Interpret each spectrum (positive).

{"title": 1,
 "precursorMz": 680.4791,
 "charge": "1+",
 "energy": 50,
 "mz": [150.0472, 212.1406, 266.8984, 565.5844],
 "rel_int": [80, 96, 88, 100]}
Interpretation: Ion formula C42H67NO4P+; adduct and structure open. This ion alone may not settle the call. Much of the strong signal is not assigned to this ion. RT = 21 s

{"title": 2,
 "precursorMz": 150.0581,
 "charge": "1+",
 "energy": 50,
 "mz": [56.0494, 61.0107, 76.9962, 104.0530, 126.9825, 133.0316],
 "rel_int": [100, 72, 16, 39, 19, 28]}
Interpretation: [M+H]+ of C5H11NO2S, probably Methionine, CSCCC(N)C(=O)O. Estimated probability 0.89. RT = 21 s.
Candidates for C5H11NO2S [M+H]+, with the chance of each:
- Methionine, CSCCC(N)C(=O)O: 0.89
- other: 0.11
Fragment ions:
- 56.0494 = C3H6N+ loss of C2H6O2S
- 61.0107 = C2H5S+ loss of C3H7NO2
- 104.0530 = C4H10NS+ loss of CH2O2
- 133.0316 = C5H9O2S+ loss of NH3

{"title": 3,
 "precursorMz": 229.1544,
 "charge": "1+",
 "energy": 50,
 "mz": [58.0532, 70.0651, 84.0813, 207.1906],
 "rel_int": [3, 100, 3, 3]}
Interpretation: C11H21N2O3+; most likely C11H20N2O3 as [M+H]+. No structure assigned. Estimated probability 0.87. RT = 21 s.
Fragment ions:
- 70.0651 = C4H8N+

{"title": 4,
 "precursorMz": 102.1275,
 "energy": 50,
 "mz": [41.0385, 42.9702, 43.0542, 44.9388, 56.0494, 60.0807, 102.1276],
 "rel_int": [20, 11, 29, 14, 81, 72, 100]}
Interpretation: Ion formula C6H16N+; adduct and structure open. Likely class: Organonitrogen compounds. Estimated probability 1.00. RT = 22 s.
Fragment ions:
- 41.0385 = C3H5+ loss of C3H11N
- 43.0542 = C3H7+ loss of C3H9N
- 60.0807 = C3H10N+ loss of C3H6
- 102.1276 = C6H16N+ (precursor)

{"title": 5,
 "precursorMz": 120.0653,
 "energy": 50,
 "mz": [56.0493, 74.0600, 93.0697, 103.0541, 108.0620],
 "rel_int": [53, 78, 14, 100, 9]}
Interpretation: C4H10NO3+; most likely C4H9NO3 as [M+H]+. No structure assigned. Estimated probability 0.99. RT = 22 s.
Candidates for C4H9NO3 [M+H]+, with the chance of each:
- threonine, CC(O)C(N)C(=O)O: 0.28
- Homoserine, NC(CCO)C(=O)O: 0.06
- other: 0.66
Fragment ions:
- 56.0493 = C3H6N+ loss of CH2O2 + H2O
- 74.0600 = C3H8NO+ loss of CH2O2

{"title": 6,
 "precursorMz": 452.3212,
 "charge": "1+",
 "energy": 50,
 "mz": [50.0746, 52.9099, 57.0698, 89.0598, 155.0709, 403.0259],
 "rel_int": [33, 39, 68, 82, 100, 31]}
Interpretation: [M+NH4]+ of C22H42O8; a weak lead is Bis[2-(2-butoxyethoxy)ethyl] hexandioate, CCCCOCCOCCOC(=O)CCCCC(=O)OCCOCCOCCCC or something close to it. Estimated probability 0.57. RT = 22 s.
Candidates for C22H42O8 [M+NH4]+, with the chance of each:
- Bis[2-(2-butoxyethoxy)ethyl] hexandioate, CCCCOCCOCCOC(=O)CCCCC(=O)OCCOCCOCCCC: 0.29
- other: 0.71
Fragment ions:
- 57.0698 = C4H9+
- 89.0598 = C4H9O2+
- 155.0709 = C8H11O3+

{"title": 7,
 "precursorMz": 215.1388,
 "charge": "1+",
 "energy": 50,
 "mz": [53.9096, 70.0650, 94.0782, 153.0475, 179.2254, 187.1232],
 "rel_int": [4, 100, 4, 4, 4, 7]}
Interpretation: Ion formula probably C10H19N2O3+. Estimated probability 0.84. RT = 22 s.
Candidates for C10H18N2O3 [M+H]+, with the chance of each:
- H-Pro-Val-OH, CC(C)C(NC(=O)C1CCCN1)C(=O)O: 0.10
- other: 0.90
Fragment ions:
- 70.0650 = C4H8N+

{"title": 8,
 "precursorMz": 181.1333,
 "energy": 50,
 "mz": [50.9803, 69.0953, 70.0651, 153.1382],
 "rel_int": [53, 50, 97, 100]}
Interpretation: C10H17N2O+; most likely C10H16N2O as [M+H]+. No structure assigned. Estimated probability 0.77. RT = 22 s.
Candidates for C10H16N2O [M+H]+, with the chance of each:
- Smipine, O=CN1CCCCC1C1=NCCC1: 0.37
- 2-(3,4-dihydro-2H-pyrrol-4-yl)piperidine-1-carbaldehyde, O=CN1CCCCC1C1C=NCC1: 0.09
- other: 0.54
Fragment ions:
- 70.0651 = C4H8N+
- 153.1382 = C9H17N2+ loss of CO

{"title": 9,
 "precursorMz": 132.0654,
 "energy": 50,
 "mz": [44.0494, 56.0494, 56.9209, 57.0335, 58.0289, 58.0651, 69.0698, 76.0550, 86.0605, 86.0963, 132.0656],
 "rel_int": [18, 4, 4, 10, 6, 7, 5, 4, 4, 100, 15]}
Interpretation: Ion formula C5H10NO3+; adduct and structure open. Much of the strong signal is not assigned to this ion. The spectrum may be mixed. RT = 22 s

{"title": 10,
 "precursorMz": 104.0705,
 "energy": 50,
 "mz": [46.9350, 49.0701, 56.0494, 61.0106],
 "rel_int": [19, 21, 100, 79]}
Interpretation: Ion formula C4H10NO2+; adduct and structure open. RT = 23 s

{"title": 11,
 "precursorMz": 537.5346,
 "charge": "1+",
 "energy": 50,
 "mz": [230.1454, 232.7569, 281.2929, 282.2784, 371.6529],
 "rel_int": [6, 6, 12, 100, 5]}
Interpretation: [M+H]+ of C34H68N2O2; a weak lead is N-[2-(hexadecanoylamino)ethyl]hexadecanamide, CCCCCCCCCCCCCCCC(=O)NCCNC(=O)CCCCCCCCCCCCCCC or something close to it. Likely class: Fatty Acyls. Estimated probability 0.53. RT = 23 s.
Candidates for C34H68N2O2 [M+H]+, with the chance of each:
- N-[2-(hexadecanoylamino)ethyl]hexadecanamide, CCCCCCCCCCCCCCCC(=O)NCCNC(=O)CCCCCCCCCCCCCCC: 0.53
- 2-hexyl-N-[2-(2-hexyldecanoylamino)ethyl]decanamide, CCCCCCCCC(CCCCCC)C(=O)NCCNC(=O)C(CCCCCC)CCCCCCCC: 0.06
- other: 0.41
Fragment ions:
- 282.2784 = C18H36NO+

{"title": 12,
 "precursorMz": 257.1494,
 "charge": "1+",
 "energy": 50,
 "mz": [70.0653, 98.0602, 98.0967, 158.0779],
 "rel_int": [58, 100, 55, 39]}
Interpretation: Ion formula probably C12H21N2O4+. Estimated probability 0.79. RT = 23 s.
Fragment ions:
- 70.0653 = C4H8N+
- 98.0602 = C5H8NO+
- 98.0967 = C6H12N+

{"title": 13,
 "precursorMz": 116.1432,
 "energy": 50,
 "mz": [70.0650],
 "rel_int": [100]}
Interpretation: Ion formula probably C7H18N+. Much of the strong signal is not assigned to this ion. The spectrum may be mixed. RT = 23 s

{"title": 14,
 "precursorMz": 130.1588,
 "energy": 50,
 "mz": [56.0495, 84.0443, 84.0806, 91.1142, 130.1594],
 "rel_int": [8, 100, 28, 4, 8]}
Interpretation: Ion formula probably C8H20N+. Much of the strong signal is not assigned to this ion. The spectrum may be mixed. RT = 23 s

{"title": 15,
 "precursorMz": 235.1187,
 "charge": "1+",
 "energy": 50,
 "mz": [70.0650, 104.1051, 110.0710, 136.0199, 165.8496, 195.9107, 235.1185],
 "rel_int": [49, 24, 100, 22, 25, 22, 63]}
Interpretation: [M+H]+ of C11H14N4O2; best candidate, uncertain: Cyclo(his-pro), O=C1C(Cc2cnc[nH]2)N=C(O)C2CCCN12. Estimated probability 0.63. RT = 23 s.
Candidates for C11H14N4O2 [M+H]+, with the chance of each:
- Cyclo(his-pro), O=C1C(Cc2cnc[nH]2)N=C(O)C2CCCN12: 0.63
- other: 0.37
Fragment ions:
- 70.0650 = C4H8N+
- 110.0710 = C5H8N3+
- 235.1185 = C11H15N4O2+ (precursor)

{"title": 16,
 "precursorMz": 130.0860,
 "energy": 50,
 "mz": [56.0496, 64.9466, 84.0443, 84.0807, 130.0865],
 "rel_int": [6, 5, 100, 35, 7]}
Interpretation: [M+H]+ of C6H11NO2; best candidate, uncertain: Pipecolic acid, O=C(O)C1CCCCN1. Estimated probability 0.69. The spectrum may be mixed. RT = 24 s.
Candidates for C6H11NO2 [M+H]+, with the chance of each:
- Pipecolic acid, O=C(O)C1CCCCN1: 0.69
- other: 0.31
Fragment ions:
- 56.0496 = C3H6N+ loss of C3H6O2
- 84.0443 = C4H6NO+ loss of C2H6O
- 84.0807 = C5H10N+ loss of CH2O2
- 130.0865 = C6H12NO2+ (precursor)

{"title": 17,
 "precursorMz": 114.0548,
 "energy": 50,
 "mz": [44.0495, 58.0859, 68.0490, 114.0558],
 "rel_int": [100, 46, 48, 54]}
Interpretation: C5H8NO2+; most likely C5H7NO2 as [M+H]+. No structure assigned. Estimated probability 0.83. The spectrum may be mixed. RT = 24 s.
Candidates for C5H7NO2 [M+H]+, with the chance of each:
- Propargylglycine, C#CCC(N)C(=O)O: 0.32
- 2,5-Dihydro-1H-pyrrole-2-carboxylic acid, O=C(O)C1C=CCN1: 0.05
- Acetic acid, 2-(prop-2-ynylamino)-, C#CCNCC(=O)O: 0.04
- other: 0.59
Fragment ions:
- 44.0495 = C2H6N+ loss of C3H2O2
- 68.0490 = C4H6N+ loss of CH2O2
- 114.0558 = C5H8NO2+ (precursor)

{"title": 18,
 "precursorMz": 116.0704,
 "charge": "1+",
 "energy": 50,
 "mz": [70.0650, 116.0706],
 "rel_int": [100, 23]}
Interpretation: [M+H]+ of C5H9NO2; a weak lead is Proline, O=C(O)C1CCCN1 or something close to it. Likely class: Carboxylic acids and derivatives. Estimated probability 0.66. RT = 24 s.
Candidates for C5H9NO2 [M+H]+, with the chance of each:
- Proline, O=C(O)C1CCCN1: 0.45
- other: 0.55
Fragment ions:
- 70.0650 = C4H8N+ loss of CH2O2
- 116.0706 = C5H10NO2+ (precursor)

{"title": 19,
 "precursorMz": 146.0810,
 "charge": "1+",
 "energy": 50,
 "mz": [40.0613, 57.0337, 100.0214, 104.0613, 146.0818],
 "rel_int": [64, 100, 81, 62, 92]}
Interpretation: Ion formula C6H12NO3+; adduct and structure open. Much of the strong signal is not assigned to this ion. RT = 24 s

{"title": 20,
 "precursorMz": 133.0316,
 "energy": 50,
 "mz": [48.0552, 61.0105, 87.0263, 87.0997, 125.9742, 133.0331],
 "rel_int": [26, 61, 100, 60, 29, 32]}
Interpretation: C5H9O2S+; most likely C5H8O2S as [M+H]+. No structure assigned. Estimated probability 0.81. RT = 25 s.
Candidates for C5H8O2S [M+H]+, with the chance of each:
- THTC, O=C(O)C1CCCS1: 0.28
- 4-methylsulfanyloxolan-2-one, CSC1COC(=O)C1: 0.03
- other: 0.69
Fragment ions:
- 61.0105 = C2H5S+ loss of C3H4O2
- 87.0263 = C4H7S+ loss of CH2O2
- 133.0331 = C5H9O2S+ (precursor)

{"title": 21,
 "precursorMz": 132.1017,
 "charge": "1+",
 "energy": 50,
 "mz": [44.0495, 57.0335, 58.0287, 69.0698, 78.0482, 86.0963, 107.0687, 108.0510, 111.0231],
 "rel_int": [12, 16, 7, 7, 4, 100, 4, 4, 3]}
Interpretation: [M+H]+ of C6H13NO2; probably Leucine, CC(C)CC(N)C(=O)O or a near isomer. Likely class: Carboxylic acids and derivatives. Estimated probability 0.82. RT = 25 s.
Candidates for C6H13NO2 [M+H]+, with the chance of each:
- Leucine, CC(C)CC(N)C(=O)O: 0.82
- other: 0.18
Fragment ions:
- 44.0495 = C2H6N+ loss of C4H8O2
- 57.0335 = C3H5O+ loss of C3H9NO
- 58.0287 = C2H4NO+ loss of C4H10O
- 69.0698 = C5H9+ loss of CH5NO2
- 86.0963 = C5H12N+ loss of CH2O2

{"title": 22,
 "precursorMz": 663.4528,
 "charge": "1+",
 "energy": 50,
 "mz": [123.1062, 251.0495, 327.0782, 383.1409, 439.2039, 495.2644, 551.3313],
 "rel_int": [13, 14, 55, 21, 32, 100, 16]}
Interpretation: Candidate ion formulas, none certain: C42H64O4P+ (80% of fragment height). The first would be C42H63O4P as [M+H]+. Under C42H64O4P+: main product ions: 495.2644 C30H40O4P+, 439.2039 C26H32O4P+, 383.1409 C22H24O4P+, 327.0782 C18H16O4P+. RT = 25 s

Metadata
MS platform: Thermo Orbitrap Exploris 240
This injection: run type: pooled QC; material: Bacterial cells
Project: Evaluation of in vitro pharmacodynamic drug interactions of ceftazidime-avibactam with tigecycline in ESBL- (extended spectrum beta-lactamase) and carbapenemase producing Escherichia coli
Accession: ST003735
